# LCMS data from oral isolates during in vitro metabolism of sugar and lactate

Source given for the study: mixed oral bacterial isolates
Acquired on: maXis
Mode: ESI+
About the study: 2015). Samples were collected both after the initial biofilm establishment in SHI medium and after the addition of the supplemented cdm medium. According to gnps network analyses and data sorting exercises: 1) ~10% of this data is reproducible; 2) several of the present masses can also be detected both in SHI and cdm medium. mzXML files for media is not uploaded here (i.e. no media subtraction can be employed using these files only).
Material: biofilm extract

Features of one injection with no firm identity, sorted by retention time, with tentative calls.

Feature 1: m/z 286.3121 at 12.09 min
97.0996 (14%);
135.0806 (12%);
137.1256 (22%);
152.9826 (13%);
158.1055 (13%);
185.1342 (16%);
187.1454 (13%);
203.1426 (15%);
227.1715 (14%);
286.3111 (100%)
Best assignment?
Best ion formula, uncertain: C18H40NO+. This scan alone may not settle the call. Much of the strong signal is not assigned to this ion.

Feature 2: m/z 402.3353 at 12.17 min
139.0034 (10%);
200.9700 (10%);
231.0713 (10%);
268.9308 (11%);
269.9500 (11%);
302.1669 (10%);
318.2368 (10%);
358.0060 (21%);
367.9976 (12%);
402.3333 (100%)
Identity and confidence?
Best ion formula, uncertain: C26H44NO2+. This scan alone may not settle the call.

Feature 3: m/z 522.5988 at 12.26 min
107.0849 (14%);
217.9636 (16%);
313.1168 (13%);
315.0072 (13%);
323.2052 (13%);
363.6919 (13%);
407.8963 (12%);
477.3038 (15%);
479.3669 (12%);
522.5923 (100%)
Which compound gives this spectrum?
Best ion formula, uncertain: C36H76N+. This scan alone may not settle the call. Much of the strong signal is not assigned to this ion.

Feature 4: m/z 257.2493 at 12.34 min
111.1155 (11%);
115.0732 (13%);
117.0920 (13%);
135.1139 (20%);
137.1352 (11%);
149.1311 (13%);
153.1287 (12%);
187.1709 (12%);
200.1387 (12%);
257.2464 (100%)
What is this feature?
Best ion formula, uncertain: C16H33O2+.

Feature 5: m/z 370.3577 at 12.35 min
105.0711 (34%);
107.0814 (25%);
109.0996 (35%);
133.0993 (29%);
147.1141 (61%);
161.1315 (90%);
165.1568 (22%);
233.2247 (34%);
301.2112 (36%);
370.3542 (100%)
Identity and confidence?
Best ion formula, uncertain: C27H45+. The selected precursor is its M+1 isotope peak.

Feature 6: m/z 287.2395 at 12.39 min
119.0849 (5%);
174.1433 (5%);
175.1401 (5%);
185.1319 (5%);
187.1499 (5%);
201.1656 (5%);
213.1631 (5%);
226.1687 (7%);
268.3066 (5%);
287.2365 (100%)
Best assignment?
Best ion formula, uncertain: C20H31O+. (p = 0.87).
Peaks: 119.0849 = C9H11+; 185.1319 = C14H17+; 187.1499 = C14H19+; 201.1656 = C15H21+ (C5H10O lost); 213.1631 = C16H21+ (C4H10O lost); 287.2365 = precursor

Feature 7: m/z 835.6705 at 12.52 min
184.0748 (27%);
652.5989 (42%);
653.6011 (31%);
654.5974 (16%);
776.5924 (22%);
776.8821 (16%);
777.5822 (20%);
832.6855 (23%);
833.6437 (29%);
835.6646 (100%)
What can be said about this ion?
Tentatively the lipid SM 42:2;O2 (C47H93N2O6P, [M+Na]+). Another ion of the same compound would help confirm this. (p = 0.70).
Peaks: 776.5924 = C44H84NNaO6P+ (C3H9N lost); 777.5822 = C43H83N2NaO6P+ (C4H10 lost); 835.6646 = precursor

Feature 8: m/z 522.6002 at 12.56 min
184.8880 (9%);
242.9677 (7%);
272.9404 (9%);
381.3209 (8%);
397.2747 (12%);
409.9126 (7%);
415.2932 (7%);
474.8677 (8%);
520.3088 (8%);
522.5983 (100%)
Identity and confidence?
Best ion formula, uncertain: C36H76N+. This scan alone may not settle the call.

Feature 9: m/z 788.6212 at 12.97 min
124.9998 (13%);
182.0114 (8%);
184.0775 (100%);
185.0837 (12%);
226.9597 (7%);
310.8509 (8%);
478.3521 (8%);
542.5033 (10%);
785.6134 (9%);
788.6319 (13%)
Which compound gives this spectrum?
Likely formula C44H86NO8P ([M+H]+, ion C44H87NO8P+). (p = 0.75).
Peaks: 124.9998 = C2H6O4P+; 184.0775 = C12H10NO+

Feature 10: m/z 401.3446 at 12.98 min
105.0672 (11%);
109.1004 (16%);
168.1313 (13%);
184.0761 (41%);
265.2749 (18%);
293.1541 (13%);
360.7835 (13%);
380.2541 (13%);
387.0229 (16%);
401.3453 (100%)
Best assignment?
No confident formula. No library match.

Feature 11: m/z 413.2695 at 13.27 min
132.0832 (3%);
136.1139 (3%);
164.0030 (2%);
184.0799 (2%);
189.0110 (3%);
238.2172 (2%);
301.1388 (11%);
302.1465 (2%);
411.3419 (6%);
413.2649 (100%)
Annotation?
Tentatively Dioctyl Phthalate, CCCCCCCCOC(=O)c1ccccc1C(=O)OCCCCCCCC or a related isomer (C24H38O4, [M+Na]+).

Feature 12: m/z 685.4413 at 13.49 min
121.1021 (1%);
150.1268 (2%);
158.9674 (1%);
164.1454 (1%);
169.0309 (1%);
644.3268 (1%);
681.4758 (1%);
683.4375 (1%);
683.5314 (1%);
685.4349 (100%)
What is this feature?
Best ion formula, uncertain: C42H63NaO4P+. Another ion of the same compound would help confirm this.

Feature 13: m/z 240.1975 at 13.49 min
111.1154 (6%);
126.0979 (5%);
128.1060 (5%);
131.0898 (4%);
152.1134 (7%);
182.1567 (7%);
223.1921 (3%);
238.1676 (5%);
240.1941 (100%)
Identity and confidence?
Best ion formula, uncertain: C14H26NO2+. This scan alone may not settle the call.

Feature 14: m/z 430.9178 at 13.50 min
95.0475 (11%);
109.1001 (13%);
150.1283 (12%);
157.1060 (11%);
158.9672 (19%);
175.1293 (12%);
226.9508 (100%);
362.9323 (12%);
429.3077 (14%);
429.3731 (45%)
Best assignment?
Fragments with one fitting formula: 150.1283 C10H16N+. No confident formula. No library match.

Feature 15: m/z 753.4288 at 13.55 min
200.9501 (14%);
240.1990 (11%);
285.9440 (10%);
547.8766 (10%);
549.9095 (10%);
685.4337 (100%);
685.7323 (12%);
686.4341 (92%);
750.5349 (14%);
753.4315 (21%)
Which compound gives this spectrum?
No confident formula. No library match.
